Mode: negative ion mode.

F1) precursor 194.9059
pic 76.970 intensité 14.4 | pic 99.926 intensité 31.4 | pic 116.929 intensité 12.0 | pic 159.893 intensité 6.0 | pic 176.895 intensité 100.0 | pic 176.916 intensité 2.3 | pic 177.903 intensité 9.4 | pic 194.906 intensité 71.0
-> Likely inorganic or metal-containing ion. Confidence 0.80. Elutes at 11.7 min. Energy setting: 77.

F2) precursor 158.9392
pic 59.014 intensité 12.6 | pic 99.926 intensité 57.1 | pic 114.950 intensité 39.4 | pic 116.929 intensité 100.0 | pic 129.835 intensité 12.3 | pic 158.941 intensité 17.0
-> Likely inorganic or metal-containing ion. Confidence 0.80. Elutes at 11.7 min. Energy setting: 77.

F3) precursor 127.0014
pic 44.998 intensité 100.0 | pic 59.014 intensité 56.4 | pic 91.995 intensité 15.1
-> Probably not a sample metabolite as such: salt cluster ion, C3H4O4Na-. Confidence 0.96. Elutes at 11.7 min. Energy setting: 77.

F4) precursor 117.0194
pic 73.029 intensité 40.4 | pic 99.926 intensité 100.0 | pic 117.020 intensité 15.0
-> Ion formula C4H5O4-; adduct and structure open. The spectrum may be mixed. Elutes at 11.7 min. Energy setting: 77.

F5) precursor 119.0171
pic 59.967 intensité 9.7 | pic 60.975 intensité 14.4 CHOS- | pic 76.970 intensité 78.7 CHO2S- | pic 101.006 intensité 8.4 C4H5OS- | pic 119.017 intensité 100.0 precursor
-> Ion formula probably C4H7O2S-. Confidence 0.51. Elutes at 11.7 min. Energy setting: 77.

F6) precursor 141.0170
pic 59.014 intensité 100.0 C2H3O2-
-> Ion formula probably C4H6NaO4-. Another ion of the same compound would help confirm this. Confidence 0.81. Elutes at 11.7 min. Energy setting: 77.

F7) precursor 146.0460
pic 59.050 intensité 5.9 C3H7O- | pic 70.911 intensité 4.7 | pic 102.056 intensité 100.0 C4H8NO2- | pic 128.035 intensité 43.5 C5H6NO3- | pic 146.046 intensité 38.8 precursor
-> [M-H]- of C5H9NO4; best candidate, uncertain: glutamic acid, NC(CCC(=O)O)C(=O)O. Confidence 0.66. Elutes at 11.7 min. Energy setting: 77.
Possible structures for C5H9NO4 [M-H]- (probability): glutamic acid, NC(CCC(=O)O)C(=O)O: 0.66 | threo-beta-Methylaspartic acid, CC(C(=O)O)C(N)C(=O)O: 0.06 | 3-Aminopentanedioic acid, NC(CC(=O)O)CC(=O)O: 0.04 | something else: 0.24

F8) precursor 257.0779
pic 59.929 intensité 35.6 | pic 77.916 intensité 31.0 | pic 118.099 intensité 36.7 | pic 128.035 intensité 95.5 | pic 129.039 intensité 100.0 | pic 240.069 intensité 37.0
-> Ion formula C10H13N2O6-; adduct and structure open. Elutes at 11.7 min. Energy setting: 77.

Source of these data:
Acquired on: Thermo Orbitrap Exploris 240
Preparation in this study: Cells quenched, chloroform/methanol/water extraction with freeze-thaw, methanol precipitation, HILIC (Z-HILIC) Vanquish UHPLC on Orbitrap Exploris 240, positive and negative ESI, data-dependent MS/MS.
Run type: pooled QC
Sample metadata: material: Bacterial cells
Study: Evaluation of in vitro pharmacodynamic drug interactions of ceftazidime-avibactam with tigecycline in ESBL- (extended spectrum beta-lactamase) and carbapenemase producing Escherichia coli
